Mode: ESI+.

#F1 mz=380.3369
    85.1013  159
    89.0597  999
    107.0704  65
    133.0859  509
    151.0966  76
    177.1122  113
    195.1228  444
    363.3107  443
Mass differences fit NH3 to 363.3107. Main product ions: 363.3107 C20H43O5+, 195.1228 C8H19O5+, 151.0966 C6H15O4+, 107.0704 C4H11O3+, 85.1013 C6H13+. Likely 3,6,9,12-Tetraoxatetracosan-1-ol, CCCCCCCCCCCCOCCOCCOCCOCCO or a close isomer (C20H42O5, [M+NH4]+). Class: Organooxygen compounds. Observed at 5.5 min.
Structure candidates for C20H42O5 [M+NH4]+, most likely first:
3,6,9,12-Tetraoxatetracosan-1-ol, CCCCCCCCCCCCOCCOCCOCCOCCO (0.83)
2-[2-[2-[2-(3-methylundecoxy)ethoxy]ethoxy]ethoxy]ethanol, CCCCCCCCC(C)CCOCCOCCOCCOCCO (0.06)
other (0.11)

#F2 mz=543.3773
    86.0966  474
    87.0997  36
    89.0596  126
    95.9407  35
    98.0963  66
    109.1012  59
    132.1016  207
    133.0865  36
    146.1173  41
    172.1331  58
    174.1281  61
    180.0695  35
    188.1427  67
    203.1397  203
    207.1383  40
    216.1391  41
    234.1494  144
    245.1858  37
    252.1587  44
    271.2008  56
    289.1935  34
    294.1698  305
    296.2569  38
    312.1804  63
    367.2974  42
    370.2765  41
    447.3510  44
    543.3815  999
Low-mass fragments fit 174.1281 C12H16N+, 133.0865 C6H13O3+, 109.1012 C8H13+, 98.0963 C6H12N+, 89.0596 C4H9O2+, 86.0966 C5H12N+. Commonly read as 89.0596 (polyethylene glycol unit), 86.0966 (leucine or isoleucine immonium), though other structures fit. Tentative formulas, best first: C32H51N2O5+ (score 0.08, explains 97%). Observed at 5.5 min.

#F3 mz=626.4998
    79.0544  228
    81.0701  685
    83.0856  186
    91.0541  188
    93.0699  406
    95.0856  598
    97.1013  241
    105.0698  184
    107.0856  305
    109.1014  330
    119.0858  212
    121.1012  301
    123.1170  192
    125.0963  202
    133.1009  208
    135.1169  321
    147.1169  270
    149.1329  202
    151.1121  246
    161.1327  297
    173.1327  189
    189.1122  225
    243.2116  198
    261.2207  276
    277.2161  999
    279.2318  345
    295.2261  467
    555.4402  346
Fragment formulas: 295.2261 C18H31O3+, 277.2161 C18H29O2+, 95.0856 C7H11+, 81.0701 C6H9+. Tentative composition C36H68NO7+. Observed at 5.5 min.

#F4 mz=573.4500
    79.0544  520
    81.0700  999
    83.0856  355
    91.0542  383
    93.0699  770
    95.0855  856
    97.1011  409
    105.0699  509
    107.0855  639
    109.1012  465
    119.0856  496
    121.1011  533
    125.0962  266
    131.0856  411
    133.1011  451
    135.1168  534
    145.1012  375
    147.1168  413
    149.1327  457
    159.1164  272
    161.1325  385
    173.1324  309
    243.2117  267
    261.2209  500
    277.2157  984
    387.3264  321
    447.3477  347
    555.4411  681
Mass differences fit H2O to 555.4411. Ion formula C36H61O5+; adduct and structure open. A better scan would help confirm this. Observed at 5.5 min.

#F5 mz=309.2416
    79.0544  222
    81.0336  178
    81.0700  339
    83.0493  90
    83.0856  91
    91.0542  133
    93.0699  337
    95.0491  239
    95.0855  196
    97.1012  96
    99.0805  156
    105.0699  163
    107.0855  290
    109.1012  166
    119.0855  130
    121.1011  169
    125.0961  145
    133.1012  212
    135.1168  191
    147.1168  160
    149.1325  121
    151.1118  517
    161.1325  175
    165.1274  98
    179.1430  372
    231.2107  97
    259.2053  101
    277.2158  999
Mass differences fit CH4O to 277.2158. Assigned ions: 277.2158 C18H29O2+, 179.1430 C12H19O+, 151.1118 C10H15O+, 107.0855 C8H11+, 93.0699 C7H9+, 81.0700 C6H9+. Likely the lipid FA 18:3;O methyl ester (C19H32O3, [M+H]+). Observed at 5.5 min.

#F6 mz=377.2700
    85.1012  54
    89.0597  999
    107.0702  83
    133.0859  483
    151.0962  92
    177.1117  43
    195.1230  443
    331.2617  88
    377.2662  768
Low-mass fragments fit 133.0859 C6H13O3+, 107.0702 C4H11O3+, 89.0597 C4H9O2+, 85.1012 C6H13+. Commonly read as 133.0859 (polyethylene glycol unit), 89.0597 (polyethylene glycol unit), though other structures fit. Observed at 5.6 min.

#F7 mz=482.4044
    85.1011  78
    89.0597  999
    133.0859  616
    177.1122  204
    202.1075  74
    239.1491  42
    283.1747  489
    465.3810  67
Main product ions: 283.1747 C12H27O7+, 202.1075 C9H16NO4+, 85.1011 C6H13+. Likely formula C25H52O7 ([M+NH4]+, ion C25H56NO7+). Class: Organooxygen compounds. Observed at 5.6 min.
Structure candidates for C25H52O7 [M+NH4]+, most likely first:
CCCCCCCCCCCCCOCCOCCOCCOCCOCCOCCO (0.27)
CCCCCCCCCCCC(C)OCCOCCOCCOCCOCCOCCO (in silico) (0.08)
other (0.65)

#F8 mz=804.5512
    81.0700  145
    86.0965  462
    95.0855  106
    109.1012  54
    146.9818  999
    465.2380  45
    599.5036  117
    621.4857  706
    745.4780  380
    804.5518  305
Mass differences fit C3H9N to 745.4780. Assigned ions: 745.4780 C41H71NaO8P+, 146.9818 C2H5NaO4P+, 86.0965 C5H12N+, 81.0700 C6H9+. Tentatively the lipid PC 36:4 (C44H80NO8P, [M+Na]+). Observed at 5.6 min.

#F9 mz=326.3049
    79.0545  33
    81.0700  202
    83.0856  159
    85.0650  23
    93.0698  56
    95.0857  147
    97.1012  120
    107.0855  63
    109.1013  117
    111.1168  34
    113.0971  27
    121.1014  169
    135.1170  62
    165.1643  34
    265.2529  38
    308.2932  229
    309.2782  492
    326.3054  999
Mass differences fit NH3 to 309.2782, H2O to 308.2932. Peaks explained: 309.2782 C20H37O2+, 308.2932 C20H38NO+, 121.1014 C9H13+, 81.0700 C6H9+. Tentatively the lipid NAE 18:1 (C20H39NO2, [M+H]+). Observed at 5.6 min.

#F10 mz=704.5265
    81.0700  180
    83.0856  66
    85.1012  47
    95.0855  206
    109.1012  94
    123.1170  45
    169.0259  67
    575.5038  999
Fragments: 575.5038 C37H67O4+, 95.0855 C7H11+. Tentatively CCCCCC=CCC=CCCCCCCCC(=O)OC(COC(=O)CCCCCCCCCCCCCCC)COP(=O)(O)OC or a related isomer (C38H71O8P, [M+NH4]+). Class: Glycerophospholipids. Observed at 5.6 min.
Structure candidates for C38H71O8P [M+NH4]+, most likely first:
CCCCCC=CCC=CCCCCCCCC(=O)OC(COC(=O)CCCCCCCCCCCCCCC)COP(=O)(O)OC (0.55)
CCCCCC=CCC=CCCCCCCCC(=O)OCC(COP(=O)(O)OC)OC(=O)CCCCCCCCCCCCCCC (in silico) (0.04)
CCCCCC=CCCCCCCCC(=O)OCC(COP(=O)(O)OC)OC(=O)CCCCCCCC=CCCCCCCCCC (0.03)
other (0.38)

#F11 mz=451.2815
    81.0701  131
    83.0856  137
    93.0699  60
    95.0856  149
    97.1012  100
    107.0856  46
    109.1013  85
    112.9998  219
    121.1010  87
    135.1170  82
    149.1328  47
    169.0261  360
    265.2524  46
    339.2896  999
Assigned ions: 339.2896 C21H39O3+, 169.0261 C4H10O5P+, 112.9998 CH6O4P+, 95.0856 C7H11+. Tentatively CCCCCCCCC=CCCCCCCCC(=O)OCC(O)COP(=O)(O)OC or a related isomer (C22H43O7P, [M+H]+). Class: Glycerophospholipids. Observed at 5.6 min.
Structure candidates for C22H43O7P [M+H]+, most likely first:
CCCCCCCCC=CCCCCCCCC(=O)OCC(O)COP(=O)(O)OC (0.63)
CCCCCCCCC=CCCCCCCCC(=O)OC(CO)COP(=O)(O)OC (0.08)
other (0.29)

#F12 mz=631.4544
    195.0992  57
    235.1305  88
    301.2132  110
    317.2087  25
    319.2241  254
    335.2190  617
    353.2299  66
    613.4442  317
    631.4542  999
Mass differences fit H2O to 613.4442. Peaks explained: 613.4442 C36H62NaO6+, 335.2190 C18H32NaO4+, 319.2241 C18H32NaO3+, 301.2132 C18H30NaO2+. Likely formula C36H64O7 ([M+Na]+, ion C36H64NaO7+). Class: Fatty Acyls. Observed at 5.6 min.

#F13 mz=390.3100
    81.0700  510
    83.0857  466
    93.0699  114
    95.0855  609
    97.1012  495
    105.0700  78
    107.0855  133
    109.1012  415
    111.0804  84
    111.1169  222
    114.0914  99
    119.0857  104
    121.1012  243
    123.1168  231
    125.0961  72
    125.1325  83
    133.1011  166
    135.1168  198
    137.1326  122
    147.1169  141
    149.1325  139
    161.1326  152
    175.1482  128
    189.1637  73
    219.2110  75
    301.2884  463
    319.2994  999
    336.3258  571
Low-mass fragments fit 123.1168 C9H15+, 121.1012 C9H13+, 111.1169 C8H15+, 109.1012 C8H13+, 97.1012 C7H13+, 95.0855 C7H11+, 83.0857 C6H11+, 81.0700 C6H9+. Observed at 5.6 min.

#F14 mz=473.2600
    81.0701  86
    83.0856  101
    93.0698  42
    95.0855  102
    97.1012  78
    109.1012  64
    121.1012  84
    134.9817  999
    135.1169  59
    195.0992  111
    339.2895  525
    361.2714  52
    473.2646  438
Low-mass fragments fit 135.1169 C10H15+, 121.1012 C9H13+, 109.1012 C8H13+, 97.1012 C7H13+, 95.0855 C7H11+, 83.0856 C6H11+, 81.0701 C6H9+. Observed at 5.6 min.

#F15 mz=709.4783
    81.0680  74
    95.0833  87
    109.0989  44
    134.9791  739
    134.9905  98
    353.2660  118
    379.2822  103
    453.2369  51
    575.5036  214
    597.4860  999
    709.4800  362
Peaks explained: 379.2822 C21H40NaO4+, 353.2660 C19H38NaO4+. Likely formula C38H71O8P ([M+Na]+, ion C38H71NaO8P+). Observed at 5.6 min.

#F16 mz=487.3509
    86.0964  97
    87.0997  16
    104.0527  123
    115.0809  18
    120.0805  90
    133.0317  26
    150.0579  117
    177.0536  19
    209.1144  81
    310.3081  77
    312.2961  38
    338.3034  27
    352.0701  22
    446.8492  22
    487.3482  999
Low-mass fragments fit 120.0805 C8H10N+, 86.0964 C5H12N+. Commonly read as 120.0805 (phenylalanine immonium), 86.0964 (leucine or isoleucine immonium), though other structures fit. Observed at 5.7 min.

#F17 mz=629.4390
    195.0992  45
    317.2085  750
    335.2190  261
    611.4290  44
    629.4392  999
Fragment formulas: 335.2190 C18H32NaO4+, 317.2085 C18H30NaO3+, 195.0992 C9H16NaO3+. Likely formula C36H62O7 ([M+Na]+, ion C36H62NaO7+). Class: Fatty Acyls. Observed at 5.7 min.

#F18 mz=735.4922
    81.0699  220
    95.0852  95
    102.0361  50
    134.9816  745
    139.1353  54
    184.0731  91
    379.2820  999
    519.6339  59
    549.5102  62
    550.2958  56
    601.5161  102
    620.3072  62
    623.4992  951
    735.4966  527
Tentative composition C40H73NaO8P+. This ion alone may not settle the call. Observed at 5.7 min.

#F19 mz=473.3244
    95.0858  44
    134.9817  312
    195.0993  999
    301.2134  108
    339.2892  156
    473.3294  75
Fragment formulas: 339.2892 C21H39O3+, 301.2134 C18H30NaO2+, 195.0993 C9H16NaO3+, 95.0858 C7H11+. Tentative composition C27H46NaO5+. Observed at 5.7 min.

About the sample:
Sample origin: Zea mays, Bacillus subtilis
Mass spectrometer: Q-Exactive
Preparation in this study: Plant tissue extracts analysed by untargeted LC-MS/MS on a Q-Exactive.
Material: seed
Time: time point T1
Dataset: Corn Time Laps II
MassIVE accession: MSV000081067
